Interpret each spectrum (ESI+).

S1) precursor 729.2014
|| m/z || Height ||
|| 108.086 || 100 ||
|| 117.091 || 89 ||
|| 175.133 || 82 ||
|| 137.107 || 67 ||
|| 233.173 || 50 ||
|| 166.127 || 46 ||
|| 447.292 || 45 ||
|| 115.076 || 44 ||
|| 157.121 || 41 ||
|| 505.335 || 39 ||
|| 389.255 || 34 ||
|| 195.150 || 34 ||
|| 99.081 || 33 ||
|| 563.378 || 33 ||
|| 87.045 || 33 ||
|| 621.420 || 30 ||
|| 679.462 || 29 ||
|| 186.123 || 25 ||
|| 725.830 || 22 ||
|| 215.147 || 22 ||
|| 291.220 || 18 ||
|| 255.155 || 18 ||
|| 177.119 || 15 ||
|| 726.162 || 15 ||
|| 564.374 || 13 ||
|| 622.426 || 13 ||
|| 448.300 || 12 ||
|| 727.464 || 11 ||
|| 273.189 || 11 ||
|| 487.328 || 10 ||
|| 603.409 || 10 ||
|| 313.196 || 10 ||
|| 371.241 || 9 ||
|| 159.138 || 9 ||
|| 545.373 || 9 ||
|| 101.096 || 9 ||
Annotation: Small ions: 87.045 C4H7O2+. No formula scored well. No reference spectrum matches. Retention time: 596 s.

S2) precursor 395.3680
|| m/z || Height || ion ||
|| 145.101 || 100 || C11H13+ ||
|| 395.368 || 90 || precursor ||
|| 159.117 || 86 || C12H15+ ||
|| 147.116 || 66 || C11H15+ ||
|| 133.101 || 52 || C10H13+ ||
|| 173.132 || 34 || C13H17+ ||
|| 131.085 || 31 || C10H11+ ||
|| 105.070 || 29 || C8H9+ ||
|| 109.101 || 25 || C8H13+ ||
|| 157.100 || 24 || C12H13+ ||
|| 213.164 || 23 || C16H21+ ||
|| 95.085 || 22 || C7H11+ ||
|| 161.133 || 21 || C12H17+ ||
|| 119.086 || 20 || C9H11+ ||
|| 107.086 || 20 || C8H11+ ||
|| 199.148 || 19 || C15H19+ ||
|| 81.071 || 17 || C6H9+ ||
|| 93.070 || 16 || C7H9+ ||
|| 255.212 || 15 || C19H27+ ||
|| 143.086 || 15 || C11H11+ ||
|| 117.070 || 14 || C9H9+ ||
|| 160.121 || 13 ||  ||
|| 149.134 || 13 || C11H17+ ||
|| 123.116 || 13 || C9H15+ ||
|| 146.105 || 13 ||  ||
|| 185.132 || 13 || C14H17+ ||
|| 135.118 || 13 || C10H15+ ||
|| 227.179 || 13 || C17H23+ ||
|| 241.194 || 11 || C18H25+ ||
|| 91.055 || 11 || C7H7+ ||
|| 129.069 || 10 || C10H9+ ||
|| 171.117 || 9 || C13H15+ ||
|| 148.121 || 9 ||  ||
|| 137.132 || 9 || C10H17+ ||
|| 163.146 || 9 ||  ||
|| 97.102 || 9 || C7H13+ ||
Annotation: Best ion formula, uncertain: C29H47+. Retention time: 552 s.
Possible structures (probability): Ikshusterol, CCC(CCC(C)C1CCC2C3C(O)C=C4CC(O)CCC4(C)C3CCC12C)C(C)C as [M+H-2H2O]+ (0.19); Stigmast-4-ene-3,6-diol, CCC(CCC(C)C1CCC2C3CC(O)C4=CC(O)CCC4(C)C3CCC12C)C(C)C as [M+H-2H2O]+ (0.04); CCC(CCC(C)C1CCC2C3C=CC4=CC=CCC4(C)C3CCC12C)C(C)C as [M+H]+ (0.04); other (0.73)

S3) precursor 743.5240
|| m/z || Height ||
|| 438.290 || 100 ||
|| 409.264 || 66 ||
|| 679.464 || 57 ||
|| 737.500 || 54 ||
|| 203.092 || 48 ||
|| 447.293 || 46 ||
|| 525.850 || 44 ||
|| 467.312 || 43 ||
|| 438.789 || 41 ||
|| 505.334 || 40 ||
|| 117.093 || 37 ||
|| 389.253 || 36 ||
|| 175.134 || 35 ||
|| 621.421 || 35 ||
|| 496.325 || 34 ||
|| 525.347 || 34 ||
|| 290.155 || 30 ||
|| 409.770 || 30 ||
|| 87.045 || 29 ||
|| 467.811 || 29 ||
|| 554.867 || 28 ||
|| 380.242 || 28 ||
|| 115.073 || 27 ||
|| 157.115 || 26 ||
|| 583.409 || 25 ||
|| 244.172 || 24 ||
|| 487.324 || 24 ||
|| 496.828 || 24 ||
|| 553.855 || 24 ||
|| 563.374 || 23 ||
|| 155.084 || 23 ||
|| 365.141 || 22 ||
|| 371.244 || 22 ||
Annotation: Small ions: 117.093 C6H13O2+, 87.045 C4H7O2+. No formula scored well. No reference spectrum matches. Retention time: 585 s.

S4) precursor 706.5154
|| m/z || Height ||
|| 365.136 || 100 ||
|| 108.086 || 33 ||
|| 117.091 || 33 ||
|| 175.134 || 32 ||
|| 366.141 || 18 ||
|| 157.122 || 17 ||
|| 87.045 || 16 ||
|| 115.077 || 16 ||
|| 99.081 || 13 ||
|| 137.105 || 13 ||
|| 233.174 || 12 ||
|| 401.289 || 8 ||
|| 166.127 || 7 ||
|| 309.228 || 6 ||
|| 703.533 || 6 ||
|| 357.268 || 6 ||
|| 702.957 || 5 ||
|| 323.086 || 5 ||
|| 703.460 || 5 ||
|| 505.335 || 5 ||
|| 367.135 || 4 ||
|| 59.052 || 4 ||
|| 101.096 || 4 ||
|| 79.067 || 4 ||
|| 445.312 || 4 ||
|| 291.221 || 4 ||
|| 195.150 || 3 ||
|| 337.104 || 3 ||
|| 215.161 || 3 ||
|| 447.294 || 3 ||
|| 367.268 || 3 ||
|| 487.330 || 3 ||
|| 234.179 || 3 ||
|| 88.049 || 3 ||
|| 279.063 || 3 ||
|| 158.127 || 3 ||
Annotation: Best ion formula, uncertain: C41H73NO6P+. This ion alone may not settle the call. Retention time: 551 s.

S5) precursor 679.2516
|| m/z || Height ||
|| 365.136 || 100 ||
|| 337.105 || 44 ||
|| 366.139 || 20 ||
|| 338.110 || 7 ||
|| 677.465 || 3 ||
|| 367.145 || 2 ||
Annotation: Formula candidates: C40H39O10+ (score 0.15, explains 89%). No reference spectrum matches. Retention time: 566 s.

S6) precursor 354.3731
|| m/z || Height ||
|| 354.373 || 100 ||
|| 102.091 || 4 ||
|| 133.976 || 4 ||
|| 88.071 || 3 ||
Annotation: The ion is C23H48NO+. This scan alone may not settle the call. Retention time: 602 s.

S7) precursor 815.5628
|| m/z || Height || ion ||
|| 815.560 || 100 || precursor ||
|| 447.295 || 3 ||  ||
|| 505.333 || 3 ||  ||
|| 621.416 || 2 ||  ||
|| 563.378 || 2 ||  ||
|| 337.105 || 2 ||  ||
|| 737.505 || 1 || C40H75NaO8P+ ||
|| 679.461 || 1 ||  ||
|| 186.125 || 1 ||  ||
|| 175.133 || 1 || C9H19O3+ ||
|| 117.093 || 1 ||  ||
|| 389.253 || 1 ||  ||
|| 215.144 || 1 || C15H19O+ ||
|| 331.206 || 1 ||  ||
|| 313.198 || 1 ||  ||
|| 448.305 || 1 ||  ||
|| 233.176 || 1 || C12H25O4+ ||
|| 390.251 || 1 ||  ||
|| 795.543 || 1 ||  ||
|| 291.221 || 1 ||  ||
|| 273.186 || 1 ||  ||
|| 302.208 || 1 ||  ||
|| 177.120 || 1 ||  ||
|| 564.368 || 1 ||  ||
|| 157.103 || 1 || C12H13+ ||
|| 812.537 || 1 ||  ||
|| 735.503 || 1 ||  ||
|| 793.525 || 1 ||  ||
|| 87.045 || 1 || C4H7O2+ ||
|| 387.235 || 1 ||  ||
Annotation: Best ion formula, uncertain: C46H81NaO8P+. This ion alone may not settle the call. Retention time: 586 s.

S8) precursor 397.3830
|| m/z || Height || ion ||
|| 145.101 || 100 || C11H13+ ||
|| 395.366 || 74 ||  ||
|| 159.117 || 67 || C12H15+ ||
|| 133.101 || 44 || C10H13+ ||
|| 147.117 || 44 || C11H15+ ||
|| 131.085 || 30 || C10H11+ ||
|| 157.099 || 26 ||  ||
|| 173.133 || 24 || C13H17+ ||
|| 95.086 || 21 || C7H11+ ||
|| 161.132 || 20 || C12H17+ ||
|| 199.147 || 19 || C15H19+ ||
|| 107.086 || 19 || C8H11+ ||
|| 81.070 || 18 || C6H9+ ||
|| 123.116 || 15 || C9H15+ ||
|| 160.119 || 15 ||  ||
|| 117.070 || 14 || C9H9+ ||
|| 121.100 || 14 || C9H13+ ||
|| 109.100 || 13 || C8H13+ ||
|| 105.070 || 12 || C8H9+ ||
|| 213.164 || 12 || C16H21+ ||
|| 143.088 || 12 || C11H11+ ||
|| 135.117 || 12 || C10H15+ ||
|| 255.211 || 12 || C19H27+ ||
|| 175.147 || 11 || C13H19+ ||
|| 187.148 || 10 || C14H19+ ||
|| 119.083 || 10 ||  ||
|| 227.182 || 9 || C17H23+ ||
|| 397.378 || 9 ||  ||
|| 115.965 || 8 ||  ||
|| 146.107 || 8 ||  ||
|| 185.131 || 8 || C14H17+ ||
|| 301.287 || 7 || C22H37+ ||
|| 93.070 || 7 || C7H9+ ||
|| 91.053 || 7 || C7H7+ ||
|| 241.193 || 7 ||  ||
|| 176.968 || 7 ||  ||
Annotation: Best ion formula, uncertain: C29H49+. This scan alone may not settle the call. Retention time: 552 s.

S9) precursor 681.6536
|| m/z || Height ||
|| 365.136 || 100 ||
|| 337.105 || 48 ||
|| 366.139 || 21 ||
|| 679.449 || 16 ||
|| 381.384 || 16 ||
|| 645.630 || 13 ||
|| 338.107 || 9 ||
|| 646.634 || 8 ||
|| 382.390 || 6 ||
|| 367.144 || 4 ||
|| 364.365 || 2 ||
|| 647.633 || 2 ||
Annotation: The ion is C42H85N2O4+. This scan alone may not settle the call. Retention time: 547 s.

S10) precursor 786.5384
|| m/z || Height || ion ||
|| 786.541 || 100 || precursor ||
|| 447.295 || 2 ||  ||
|| 505.339 || 2 ||  ||
|| 621.422 || 2 ||  ||
|| 117.091 || 2 || C6H13O2+ ||
|| 389.249 || 1 ||  ||
|| 175.133 || 1 || C9H19O3+ ||
|| 563.373 || 1 ||  ||
|| 679.459 || 1 ||  ||
|| 737.513 || 1 ||  ||
|| 233.175 || 1 || C12H25O4+ ||
|| 157.101 || 1 ||  ||
|| 329.195 || 1 ||  ||
|| 186.124 || 1 || C11H17NNa+ ||
|| 738.501 || 1 ||  ||
|| 313.197 || 1 ||  ||
|| 137.107 || 1 ||  ||
|| 157.126 || 1 ||  ||
|| 215.147 || 1 ||  ||
|| 506.338 || 1 ||  ||
|| 680.470 || 1 ||  ||
|| 331.207 || 1 ||  ||
Annotation: Best ion formula, uncertain: C44H78NNaO7P+. This ion alone may not settle the call. Retention time: 574 s.

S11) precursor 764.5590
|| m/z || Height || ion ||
|| 117.091 || 100 || C6H13O2+ ||
|| 175.134 || 92 || C9H19O3+ ||
|| 108.087 || 52 ||  ||
|| 115.076 || 42 || C6H11O2+ ||
|| 99.080 || 39 || C6H11O+ ||
|| 233.175 || 37 || C12H25O4+ ||
|| 157.122 || 34 || C9H17O2+ ||
|| 87.045 || 30 || C4H7O2+ ||
|| 137.107 || 29 ||  ||
|| 166.129 || 22 ||  ||
|| 291.217 || 15 ||  ||
|| 309.224 || 10 ||  ||
|| 367.271 || 9 ||  ||
|| 251.182 || 9 || C19H23+ ||
|| 425.302 || 8 ||  ||
|| 234.177 || 8 ||  ||
|| 118.097 || 7 ||  ||
|| 678.432 || 6 ||  ||
|| 173.117 || 6 || C9H17O3+ ||
|| 101.058 || 6 || C5H9O2+ ||
|| 117.068 || 6 ||  ||
|| 176.133 || 6 ||  ||
|| 101.098 || 5 || C6H13O+ ||
|| 215.167 || 5 ||  ||
|| 59.053 || 5 ||  ||
|| 204.150 || 5 ||  ||
|| 310.225 || 5 ||  ||
Annotation: Best ion formula, uncertain: C44H79NO7P+. This scan alone may not settle the call. Retention time: 574 s.

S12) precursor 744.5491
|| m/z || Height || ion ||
|| 117.091 || 100 || C6H13O2+ ||
|| 563.377 || 87 || C29H56O8P+ ||
|| 447.294 || 86 ||  ||
|| 389.250 || 79 ||  ||
|| 621.424 || 69 ||  ||
|| 505.338 || 64 ||  ||
|| 679.460 || 55 ||  ||
|| 175.132 || 54 || C9H19O3+ ||
|| 115.075 || 47 || C6H11O2+ ||
|| 186.124 || 42 ||  ||
|| 331.211 || 42 ||  ||
|| 737.503 || 36 ||  ||
|| 157.103 || 34 || C12H13+ ||
|| 233.175 || 31 || C12H25O4+ ||
|| 313.197 || 26 || C24H25+ ||
|| 622.419 || 23 ||  ||
|| 506.335 || 23 ||  ||
|| 680.466 || 23 ||  ||
|| 390.256 || 23 ||  ||
|| 157.123 || 21 || C9H17O2+ ||
|| 445.275 || 20 ||  ||
|| 564.384 || 20 ||  ||
|| 738.499 || 19 ||  ||
|| 561.367 || 19 ||  ||
|| 503.320 || 18 || C26H48O7P+ ||
|| 448.294 || 18 ||  ||
|| 677.446 || 16 ||  ||
|| 387.233 || 16 ||  ||
|| 255.156 || 15 ||  ||
|| 487.319 || 14 || C26H48O6P+ ||
|| 185.113 || 13 ||  ||
|| 87.045 || 13 || C4H7O2+ ||
|| 619.408 || 12 ||  ||
|| 99.080 || 12 || C6H11O+ ||
|| 371.243 || 12 ||  ||
|| 197.115 || 11 ||  ||
Annotation: Best ion formula, uncertain: C41H79NO8P+. This scan alone may not settle the call. Retention time: 565 s.

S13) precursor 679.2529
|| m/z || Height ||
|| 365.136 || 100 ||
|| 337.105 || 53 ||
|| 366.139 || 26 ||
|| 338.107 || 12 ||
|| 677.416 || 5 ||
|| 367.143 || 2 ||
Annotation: Formula candidates: C40H39O10+ (score 0.16, explains 92%). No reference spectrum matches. Retention time: 597 s.

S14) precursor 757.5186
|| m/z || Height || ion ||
|| 757.519 || 100 || precursor ||
|| 754.493 || 5 ||  ||
|| 117.090 || 2 || C6H13O2+ ||
|| 447.292 || 2 ||  ||
|| 505.337 || 2 ||  ||
|| 755.477 || 1 ||  ||
|| 621.425 || 1 ||  ||
|| 186.127 || 1 ||  ||
|| 563.379 || 1 ||  ||
|| 389.246 || 1 ||  ||
|| 175.133 || 1 || C9H19O3+ ||
|| 679.459 || 1 ||  ||
|| 157.123 || 1 || C9H17O2+ ||
|| 157.105 || 1 ||  ||
|| 738.513 || 1 ||  ||
|| 737.500 || 1 ||  ||
|| 506.336 || 1 ||  ||
|| 487.326 || 1 ||  ||
|| 215.139 || 1 ||  ||
|| 445.235 || 1 ||  ||
|| 448.303 || 1 ||  ||
|| 244.166 || 1 || C14H23NNaO+ ||
|| 680.466 || 1 ||  ||
|| 331.209 || 1 ||  ||
|| 390.250 || 1 ||  ||
|| 445.310 || 1 ||  ||
|| 622.422 || 1 ||  ||
|| 233.177 || 1 ||  ||
|| 503.319 || 1 || C23H49N2NaO6P+ ||
|| 337.107 || 1 ||  ||
|| 313.204 || 1 ||  ||
Annotation: Best ion formula, uncertain: C42H75N2NaO6P+. This ion alone may not settle the call. Retention time: 563 s.

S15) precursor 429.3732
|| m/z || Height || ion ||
|| 429.373 || 100 || precursor ||
|| 411.363 || 25 || C29H47O+ ||
|| 175.113 || 13 || C12H15O+ ||
|| 393.351 || 12 || C29H45+ ||
|| 412.363 || 9 ||  ||
|| 109.101 || 8 || C8H13+ ||
|| 159.118 || 8 || C12H15+ ||
|| 147.116 || 7 || C11H15+ ||
|| 135.117 || 7 || C10H15+ ||
|| 173.131 || 6 || C13H17+ ||
|| 145.101 || 6 || C11H13+ ||
|| 95.087 || 6 || C7H11+ ||
|| 157.099 || 6 ||  ||
|| 163.111 || 5 || C11H15O+ ||
|| 133.101 || 5 || C10H13+ ||
|| 253.194 || 5 ||  ||
|| 229.158 || 5 || C16H21O+ ||
|| 271.203 || 5 || C19H27O+ ||
|| 123.118 || 4 || C9H15+ ||
|| 213.162 || 4 || C16H21+ ||
|| 185.135 || 4 || C14H17+ ||
|| 215.142 || 4 || C15H19O+ ||
|| 149.132 || 4 || C11H17+ ||
|| 107.086 || 4 || C8H11+ ||
|| 121.098 || 4 ||  ||
|| 161.093 || 3 ||  ||
|| 163.147 || 3 || C12H19+ ||
|| 149.096 || 3 || C10H13O+ ||
|| 189.127 || 3 || C13H17O+ ||
|| 151.148 || 3 || C11H19+ ||
|| 171.115 || 3 || C13H15+ ||
|| 81.072 || 3 ||  ||
|| 197.134 || 3 || C15H17+ ||
|| 97.102 || 3 || C7H13+ ||
|| 394.356 || 3 ||  ||
|| 369.315 || 3 || C26H41O+ ||
Annotation: [M+H]+ of C29H48O2; a weak lead is CCC(CCC(C)C1CCC2C3C(=O)C=C4CC(O)CCC4(C)C3CCC12C)C(C)C or something close to it. Retention time: 562 s.
Possible structures for C29H48O2 [M+H]+ (probability): CCC(CCC(C)C1CCC2C3C(=O)C=C4CC(O)CCC4(C)C3CCC12C)C(C)C (0.24); 6alpha-hydroxystigmast-4-en-3-one, CCC(CCC(C)C1CCC2C3CC(O)C4=CC(=O)CCC4(C)C3CCC12C)C(C)C (0.10); CCC(CCC(C)C1CCC2C3C(C=O)=C4CC(O)CCC4(C)C3CCC12C)C(C)C (0.05); other (0.61)

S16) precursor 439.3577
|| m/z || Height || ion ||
|| 439.359 || 100 || precursor ||
|| 137.130 || 7 ||  ||
|| 287.237 || 7 || C20H31O+ ||
|| 189.165 || 6 || C14H21+ ||
|| 421.350 || 6 || C30H45O+ ||
|| 191.139 || 5 ||  ||
|| 301.221 || 5 ||  ||
|| 233.193 || 4 || C16H25O+ ||
|| 233.155 || 4 || C15H21O2+ ||
|| 191.180 || 4 || C14H23+ ||
Annotation: Best ion formula, uncertain: C30H47O2+. Retention time: 545 s.

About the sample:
Source: Homo sapiens
Instrument: maXis
Preparation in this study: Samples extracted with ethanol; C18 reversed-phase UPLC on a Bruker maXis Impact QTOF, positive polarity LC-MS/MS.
Material: skin swab
Clinical group: healthy late preterm infant
Method: C18 RP-UPLC maXis Impact positive mode
